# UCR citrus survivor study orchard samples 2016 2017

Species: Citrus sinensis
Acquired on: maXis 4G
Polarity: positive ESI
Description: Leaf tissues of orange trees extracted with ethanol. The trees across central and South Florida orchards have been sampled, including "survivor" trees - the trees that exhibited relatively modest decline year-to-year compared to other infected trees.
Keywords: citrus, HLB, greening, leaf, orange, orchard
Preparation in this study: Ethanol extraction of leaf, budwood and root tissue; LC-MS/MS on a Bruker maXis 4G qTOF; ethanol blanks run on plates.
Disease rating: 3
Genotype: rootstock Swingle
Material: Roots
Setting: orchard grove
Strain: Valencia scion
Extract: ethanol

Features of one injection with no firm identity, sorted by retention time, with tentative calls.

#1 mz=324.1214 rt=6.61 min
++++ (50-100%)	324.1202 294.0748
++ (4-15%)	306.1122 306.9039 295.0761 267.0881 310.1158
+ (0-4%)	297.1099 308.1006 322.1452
Losses from the precursor: H2O to 306.1122. Ion formula probably C19H18NO4+. A better scan would help confirm this. (p = 0.85)

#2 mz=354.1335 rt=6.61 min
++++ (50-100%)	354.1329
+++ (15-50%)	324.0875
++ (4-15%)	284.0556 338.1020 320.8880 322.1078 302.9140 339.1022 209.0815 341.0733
Losses from the precursor: CH4O to 322.1078. Ion formula probably C20H20NO5+. (p = 0.86)

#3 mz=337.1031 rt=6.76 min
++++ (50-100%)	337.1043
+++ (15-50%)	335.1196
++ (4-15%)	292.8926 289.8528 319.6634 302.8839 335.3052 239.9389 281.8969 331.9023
Ion formula probably C18H18NaO5+. This ion alone may not settle the call.

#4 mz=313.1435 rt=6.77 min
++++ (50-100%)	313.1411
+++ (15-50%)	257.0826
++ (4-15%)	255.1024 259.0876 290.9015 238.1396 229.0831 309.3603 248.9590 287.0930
Losses from the precursor: C4H8 to 257.0826. Main product ions: 257.0826 C15H13O4+, 255.1024 C16H15O3+. The ion is C19H21O4+.

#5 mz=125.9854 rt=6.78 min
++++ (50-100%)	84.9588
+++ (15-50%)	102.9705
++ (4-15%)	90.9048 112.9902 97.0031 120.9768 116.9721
Likely calcium adduct ion: CaC3H4NO2+. A better scan would help confirm this. (p = 0.86)

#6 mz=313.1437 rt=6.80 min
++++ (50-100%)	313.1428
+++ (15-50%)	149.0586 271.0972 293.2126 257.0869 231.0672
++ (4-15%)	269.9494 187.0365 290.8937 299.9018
Losses from the precursor: C3H6 to 271.0972. Likely formula C19H20O4 ([M+H]+, ion C19H21O4+).

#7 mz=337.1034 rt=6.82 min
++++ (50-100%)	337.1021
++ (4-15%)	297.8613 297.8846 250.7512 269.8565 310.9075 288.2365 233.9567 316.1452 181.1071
Ion formula probably C18H18NaO5+. This ion alone may not settle the call.

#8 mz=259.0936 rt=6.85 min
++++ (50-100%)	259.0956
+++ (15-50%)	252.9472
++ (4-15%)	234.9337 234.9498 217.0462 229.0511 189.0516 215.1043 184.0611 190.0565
Losses from the precursor: C3H6 to 217.0462, CO2 to 215.1043, C2H5NO2 to 184.0611. No formula scored well. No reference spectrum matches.

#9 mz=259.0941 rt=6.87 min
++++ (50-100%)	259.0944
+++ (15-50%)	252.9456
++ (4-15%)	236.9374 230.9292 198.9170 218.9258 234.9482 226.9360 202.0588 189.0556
The ion is C15H15O4+. A better scan would help confirm this.

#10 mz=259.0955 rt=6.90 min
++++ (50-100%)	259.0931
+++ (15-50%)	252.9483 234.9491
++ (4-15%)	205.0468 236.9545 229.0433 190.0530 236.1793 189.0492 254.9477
No formula scored well. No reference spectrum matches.

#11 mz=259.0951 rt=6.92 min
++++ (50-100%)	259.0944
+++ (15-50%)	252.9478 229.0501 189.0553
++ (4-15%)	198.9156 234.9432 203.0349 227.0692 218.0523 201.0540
Losses from the precursor: CH4O to 227.0692. The ion is C15H15O4+. A better scan would help confirm this.

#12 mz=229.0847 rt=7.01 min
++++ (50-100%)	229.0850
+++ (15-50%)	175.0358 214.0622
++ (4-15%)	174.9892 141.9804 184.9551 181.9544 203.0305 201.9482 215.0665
The ion is C14H13O3+. A better scan would help confirm this.

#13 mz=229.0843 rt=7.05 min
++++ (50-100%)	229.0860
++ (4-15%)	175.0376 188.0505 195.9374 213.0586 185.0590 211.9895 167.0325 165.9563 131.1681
The ion is C14H13O3+. A better scan would help confirm this.

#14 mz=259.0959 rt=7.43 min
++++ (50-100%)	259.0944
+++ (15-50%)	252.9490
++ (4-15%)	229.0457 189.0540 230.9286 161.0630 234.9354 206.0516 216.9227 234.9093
The ion is C15H15O4+. A better scan would help confirm this.

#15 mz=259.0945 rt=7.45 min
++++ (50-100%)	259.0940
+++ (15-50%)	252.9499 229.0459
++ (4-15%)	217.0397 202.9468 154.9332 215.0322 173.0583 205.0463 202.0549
Ion formula probably C15H15O4+. A better scan would help confirm this.

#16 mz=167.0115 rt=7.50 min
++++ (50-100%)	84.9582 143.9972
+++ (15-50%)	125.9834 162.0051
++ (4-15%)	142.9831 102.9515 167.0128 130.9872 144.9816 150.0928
Reads as inorganic or metal-containing ion. (p = 0.80)

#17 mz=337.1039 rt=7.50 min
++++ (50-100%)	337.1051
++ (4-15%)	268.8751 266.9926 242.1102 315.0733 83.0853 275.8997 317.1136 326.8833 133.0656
Ion formula probably C18H18NaO5+. This ion alone may not settle the call.

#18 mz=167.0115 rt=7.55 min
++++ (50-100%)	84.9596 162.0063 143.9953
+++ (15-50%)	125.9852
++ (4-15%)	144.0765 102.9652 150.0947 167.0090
Reads as inorganic or metal-containing ion. (p = 0.80)

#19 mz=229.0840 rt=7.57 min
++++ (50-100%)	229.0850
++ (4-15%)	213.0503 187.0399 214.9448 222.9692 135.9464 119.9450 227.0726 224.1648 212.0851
The ion is C14H13O3+. A better scan would help confirm this.

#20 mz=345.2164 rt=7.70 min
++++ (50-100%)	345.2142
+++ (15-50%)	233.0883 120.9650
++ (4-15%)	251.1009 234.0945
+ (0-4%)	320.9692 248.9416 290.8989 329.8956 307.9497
Ion formula probably C16H35NaO4P+. A better scan would help confirm this.

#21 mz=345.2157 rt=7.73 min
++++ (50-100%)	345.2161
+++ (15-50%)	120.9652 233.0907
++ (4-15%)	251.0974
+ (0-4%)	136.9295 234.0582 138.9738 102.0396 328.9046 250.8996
Ion formula probably C16H35NaO4P+. A better scan would help confirm this.

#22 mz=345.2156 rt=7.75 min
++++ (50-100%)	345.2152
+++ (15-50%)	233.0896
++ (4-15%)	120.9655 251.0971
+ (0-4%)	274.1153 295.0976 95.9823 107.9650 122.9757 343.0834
[M+Na]+ of C16H35O4P, probably Bis(2-ethylhexyl) phosphate, CCCCC(CC)COP(=O)(O)OCC(CC)CCCC. Likely class: Organic phosphoric acids and derivatives. A better scan would help confirm this. (p = 0.84).
Ranked candidates for C16H35O4P [M+Na]+: Bis(2-ethylhexyl) phosphate, CCCCC(CC)COP(=O)(O)OCC(CC)CCCC, p=0.84; something else, p=0.16

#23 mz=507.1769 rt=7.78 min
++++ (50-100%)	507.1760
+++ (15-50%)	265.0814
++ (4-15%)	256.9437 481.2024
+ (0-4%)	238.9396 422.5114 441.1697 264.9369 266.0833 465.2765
Ion formula probably C30H28NaO6+. A better scan would help confirm this. (p = 0.84)

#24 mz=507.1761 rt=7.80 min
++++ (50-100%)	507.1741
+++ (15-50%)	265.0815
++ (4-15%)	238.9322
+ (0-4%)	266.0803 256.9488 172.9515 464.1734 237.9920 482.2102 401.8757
Ion formula probably C30H28NaO6+. A better scan would help confirm this. (p = 0.84)

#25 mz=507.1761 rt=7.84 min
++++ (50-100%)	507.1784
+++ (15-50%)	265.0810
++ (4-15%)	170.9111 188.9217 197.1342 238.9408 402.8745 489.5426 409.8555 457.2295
Ion formula probably C30H28NaO6+. A better scan would help confirm this.

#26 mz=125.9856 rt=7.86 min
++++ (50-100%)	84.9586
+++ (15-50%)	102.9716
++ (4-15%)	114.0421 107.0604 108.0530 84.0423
Likely calcium adduct ion: CaC3H4NO2+. (p = 0.65)

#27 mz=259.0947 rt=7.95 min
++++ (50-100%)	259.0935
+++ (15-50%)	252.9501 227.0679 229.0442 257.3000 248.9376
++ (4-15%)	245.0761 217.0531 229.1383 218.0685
Losses from the precursor: CH4O to 227.0679. The ion is C15H15O4+. A better scan would help confirm this.

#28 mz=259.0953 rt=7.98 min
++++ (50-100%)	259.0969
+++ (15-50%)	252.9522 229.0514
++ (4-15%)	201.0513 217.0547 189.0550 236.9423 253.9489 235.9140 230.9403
The ion is C15H15O4+. A better scan would help confirm this.

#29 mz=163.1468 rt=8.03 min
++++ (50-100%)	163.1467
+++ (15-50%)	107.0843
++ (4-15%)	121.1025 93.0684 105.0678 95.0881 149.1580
Losses from the precursor: C4H8 to 107.0843. Ion formula probably C12H19+. A better scan would help confirm this. (p = 0.80)

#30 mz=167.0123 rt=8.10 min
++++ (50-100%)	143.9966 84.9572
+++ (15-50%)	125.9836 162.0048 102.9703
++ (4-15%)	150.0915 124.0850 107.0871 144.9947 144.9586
Reads as inorganic or metal-containing ion. (p = 0.80)

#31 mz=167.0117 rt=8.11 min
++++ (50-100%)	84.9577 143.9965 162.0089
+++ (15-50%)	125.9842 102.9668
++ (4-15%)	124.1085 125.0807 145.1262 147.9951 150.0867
Reads as inorganic or metal-containing ion. (p = 0.80)

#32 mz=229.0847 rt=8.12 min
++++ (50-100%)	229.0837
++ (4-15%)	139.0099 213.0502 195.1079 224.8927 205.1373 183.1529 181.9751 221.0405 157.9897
The ion is C14H13O3+. A better scan would help confirm this.

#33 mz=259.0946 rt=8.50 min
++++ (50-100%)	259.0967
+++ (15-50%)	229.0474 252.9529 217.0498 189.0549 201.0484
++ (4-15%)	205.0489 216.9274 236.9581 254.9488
The ion is C15H15O4+. A better scan would help confirm this.

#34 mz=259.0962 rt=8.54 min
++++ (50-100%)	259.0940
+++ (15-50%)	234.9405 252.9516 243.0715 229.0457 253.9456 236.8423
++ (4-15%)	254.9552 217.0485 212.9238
Losses from the precursor: C3H6 to 217.0485. The ion is C15H15O4+. A better scan would help confirm this. Some main peaks are unassigned, so the spectrum may be mixed.
